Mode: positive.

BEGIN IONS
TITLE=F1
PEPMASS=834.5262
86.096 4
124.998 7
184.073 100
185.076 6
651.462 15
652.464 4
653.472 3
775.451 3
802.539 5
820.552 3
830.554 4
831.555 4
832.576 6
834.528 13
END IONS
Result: Tentative composition C44H78NNaO10P+. Confidence 0.58. tR 10.1 min.

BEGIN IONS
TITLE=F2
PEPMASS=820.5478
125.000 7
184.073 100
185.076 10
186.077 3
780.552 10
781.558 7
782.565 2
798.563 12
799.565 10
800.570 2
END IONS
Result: Tentative composition C44H80NNaO9P+. Likely class: Glycerophospholipids. This scan alone may not settle the call. Confidence 0.89. tR 10.4 min.

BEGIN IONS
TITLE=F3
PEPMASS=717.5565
125.000 5 C2H6O4P+
184.073 100
185.078 5
717.563 22
END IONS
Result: Tentative composition C39H78N2O7P+. tR 11.3 min.

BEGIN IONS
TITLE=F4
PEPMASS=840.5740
86.096 8 C5H12N+
125.000 6 C2H6O4P+
146.982 15
184.073 100
185.076 7
657.505 6
661.480 42
662.483 21
663.490 4
785.473 11
786.477 4
824.581 5
838.558 4
840.575 17 C46H83NO10P+ (precursor)
END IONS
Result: Tentative composition C46H83NO10P+. This ion alone may not settle the call. Confidence 0.72. tR 11.4 min.

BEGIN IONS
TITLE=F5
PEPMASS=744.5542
81.068 3
124.999 8 C2H6O4P+
184.073 100
185.076 12
186.078 4
299.069 3
603.537 24
604.528 4
604.557 3
741.436 20
742.387 3
742.438 9
742.584 4
744.560 7 C41H79NO8P+ (precursor)
END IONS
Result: Composition C41H79NO8P+; not identified further. This scan alone may not settle the call. Confidence 0.95. tR 12.5 min.

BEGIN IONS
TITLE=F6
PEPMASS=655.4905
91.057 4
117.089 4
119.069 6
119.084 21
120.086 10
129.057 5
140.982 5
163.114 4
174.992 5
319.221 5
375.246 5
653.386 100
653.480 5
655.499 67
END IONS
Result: By mass alone: 119.084 C9H11+, 119.069 C5H11O3+. Formula: undetermined. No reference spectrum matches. tR 12.8 min.

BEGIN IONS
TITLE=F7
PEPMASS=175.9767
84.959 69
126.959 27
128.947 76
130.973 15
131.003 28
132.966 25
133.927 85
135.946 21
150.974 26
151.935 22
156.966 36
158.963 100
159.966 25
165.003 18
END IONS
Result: Likely inorganic or metal-containing ion. Confidence 0.65. tR 15.0 min.

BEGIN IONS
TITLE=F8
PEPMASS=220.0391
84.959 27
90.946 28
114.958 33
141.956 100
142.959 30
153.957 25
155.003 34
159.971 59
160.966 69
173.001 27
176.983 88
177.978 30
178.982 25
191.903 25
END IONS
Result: Likely inorganic or metal-containing ion. Confidence 0.65. tR 15.0 min.

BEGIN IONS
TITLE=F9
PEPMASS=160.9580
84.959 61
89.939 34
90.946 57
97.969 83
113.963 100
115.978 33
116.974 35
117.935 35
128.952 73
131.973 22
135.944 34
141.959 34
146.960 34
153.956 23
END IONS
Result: Likely inorganic or metal-containing ion. Confidence 0.65. tR 15.0 min.

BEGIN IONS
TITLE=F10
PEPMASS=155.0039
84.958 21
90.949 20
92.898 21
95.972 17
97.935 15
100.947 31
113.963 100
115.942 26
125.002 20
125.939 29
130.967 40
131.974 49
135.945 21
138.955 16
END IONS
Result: Likely inorganic or metal-containing ion. Confidence 0.65. tR 15.0 min.

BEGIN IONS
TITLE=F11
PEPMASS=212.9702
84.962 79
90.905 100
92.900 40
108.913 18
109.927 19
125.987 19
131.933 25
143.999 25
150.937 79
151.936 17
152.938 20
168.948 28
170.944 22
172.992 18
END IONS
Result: Likely inorganic or metal-containing ion. Confidence 0.65. tR 15.0 min.

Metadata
Organism or sample type: Homo sapiens
Instrument: maXis 4G
Preparation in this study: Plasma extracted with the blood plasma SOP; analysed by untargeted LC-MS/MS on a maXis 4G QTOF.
Material: blood plasma
Clinical group: healthy
Title: Nobel twin study blood plasma
